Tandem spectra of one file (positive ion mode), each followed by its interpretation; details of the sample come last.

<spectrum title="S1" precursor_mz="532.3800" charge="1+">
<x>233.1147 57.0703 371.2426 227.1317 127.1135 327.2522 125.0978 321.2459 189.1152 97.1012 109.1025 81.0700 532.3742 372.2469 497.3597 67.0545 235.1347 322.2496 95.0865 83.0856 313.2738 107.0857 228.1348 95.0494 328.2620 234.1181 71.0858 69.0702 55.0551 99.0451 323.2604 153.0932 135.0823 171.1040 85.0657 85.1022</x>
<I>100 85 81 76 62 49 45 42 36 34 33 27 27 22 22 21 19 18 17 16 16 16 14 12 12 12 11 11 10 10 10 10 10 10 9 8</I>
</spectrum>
Composition C28H54NO8+; not identified further. Class: Glycerolipids. Estimated probability 0.98. Retention 5.6 min.
Annotated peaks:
  371.2426 = C20H35O6+ (C8H19NO2 lost)
  327.2522 = C19H35O4+
  323.2604 = C20H35O3+
  313.2738 = C19H37O3+
  107.0857 = C8H11+
  99.0451 = C5H7O2+
  97.1012 = C7H13+
  95.0865 = C7H11+
  95.0494 = C6H7O+
  85.1022 = C6H13+
  85.0657 = C5H9O+
  83.0856 = C6H11+
  81.0700 = C6H9+
  71.0858 = C5H11+
  69.0702 = C5H9+
  67.0545 = C5H7+
  57.0703 = C4H9+
  55.0551 = C4H7+

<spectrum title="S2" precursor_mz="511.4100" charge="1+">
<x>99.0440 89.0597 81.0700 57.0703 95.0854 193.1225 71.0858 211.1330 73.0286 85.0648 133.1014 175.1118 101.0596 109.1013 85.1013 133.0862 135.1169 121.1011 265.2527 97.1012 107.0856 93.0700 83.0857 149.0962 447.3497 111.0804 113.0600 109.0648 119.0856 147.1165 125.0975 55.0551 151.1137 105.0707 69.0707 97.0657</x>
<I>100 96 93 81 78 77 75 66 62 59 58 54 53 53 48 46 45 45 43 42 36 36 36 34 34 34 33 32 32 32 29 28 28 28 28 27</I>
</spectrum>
Ion formula probably C29H55N2O5+. Estimated probability 0.51. Retention 5.7 min.
Annotated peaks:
  447.3497 = C28H47O4+ (CH8N2O lost)
  265.2527 = C18H33O+
  211.1330 = C12H19O3+
  193.1225 = C12H17O2+
  175.1118 = C12H15O+
  147.1165 = C11H15+
  135.1169 = C10H15+
  133.1014 = C10H13+
  119.0856 = C9H11+
  113.0600 = C6H9O2+
  111.0804 = C7H11O+
  109.1013 = C8H13+
  109.0648 = C7H9O+
  107.0856 = C8H11+
  105.0707 = C8H9+
  101.0596 = C5H9O2+
  99.0440 = C5H7O2+
  97.1012 = C7H13+
  97.0657 = C6H9O+
  95.0854 = C7H11+
  93.0700 = C7H9+
  85.1013 = C6H13+
  85.0648 = C5H9O+
  83.0857 = C6H11+
  81.0700 = C6H9+
  73.0286 = C3H5O2+
  71.0858 = C5H11+
  69.0707 = C5H9+
  57.0703 = C4H9+
  55.0551 = C4H7+

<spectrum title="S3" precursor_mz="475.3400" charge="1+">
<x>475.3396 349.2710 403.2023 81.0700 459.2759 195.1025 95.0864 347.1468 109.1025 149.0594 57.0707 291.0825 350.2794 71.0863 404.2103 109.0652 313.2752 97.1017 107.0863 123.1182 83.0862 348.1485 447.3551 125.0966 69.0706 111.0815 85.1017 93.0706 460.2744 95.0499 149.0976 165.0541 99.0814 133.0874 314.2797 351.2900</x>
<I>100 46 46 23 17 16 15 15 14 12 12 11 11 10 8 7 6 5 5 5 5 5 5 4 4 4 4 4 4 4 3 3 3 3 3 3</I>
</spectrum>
Fragments with one fitting formula: 111.0815 C7H11O+, 107.0863 C8H11+, 99.0814 C6H11O+, 97.1017 C7H13+, 95.0864 C7H11+, 95.0499 C6H7O+, 93.0706 C7H9+, 85.1017 C6H13+, 83.0862 C6H11+, 81.0700 C6H9+, 71.0863 C5H11+, 69.0706 C5H9+, 57.0707 C4H9+. Retention 5.7 min.

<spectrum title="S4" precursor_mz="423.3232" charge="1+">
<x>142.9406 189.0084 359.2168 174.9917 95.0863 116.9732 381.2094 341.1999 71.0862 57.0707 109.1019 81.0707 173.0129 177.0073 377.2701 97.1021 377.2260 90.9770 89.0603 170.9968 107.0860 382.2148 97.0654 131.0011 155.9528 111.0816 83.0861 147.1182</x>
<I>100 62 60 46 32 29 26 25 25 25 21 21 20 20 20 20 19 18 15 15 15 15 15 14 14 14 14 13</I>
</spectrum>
Fragments with one fitting formula: 111.0816 C7H11O+, 109.1019 C8H13+, 107.0860 C8H11+, 97.1021 C7H13+, 97.0654 C6H9O+, 95.0863 C7H11+, 89.0603 C4H9O2+, 83.0861 C6H11+, 81.0707 C6H9+, 71.0862 C5H11+, 57.0707 C4H9+. Retention 5.9 min.

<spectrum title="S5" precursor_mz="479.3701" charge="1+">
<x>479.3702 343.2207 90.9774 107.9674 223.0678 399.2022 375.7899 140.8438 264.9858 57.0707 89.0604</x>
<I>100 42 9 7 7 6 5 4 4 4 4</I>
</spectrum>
Ion formula probably C27H52NaO5+. This scan alone may not settle the call. Retention 6.0 min.

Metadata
Sample origin: Homo sapiens
Acquired on: Q Exactive
Study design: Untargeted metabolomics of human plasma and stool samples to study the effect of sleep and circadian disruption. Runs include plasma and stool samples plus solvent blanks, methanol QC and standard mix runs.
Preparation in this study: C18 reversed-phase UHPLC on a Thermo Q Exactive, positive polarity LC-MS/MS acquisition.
Material: feces
Method: C18 RP-UHPLC, positive mode, Q Exactive
Title: ONR HumanStudy
MassIVE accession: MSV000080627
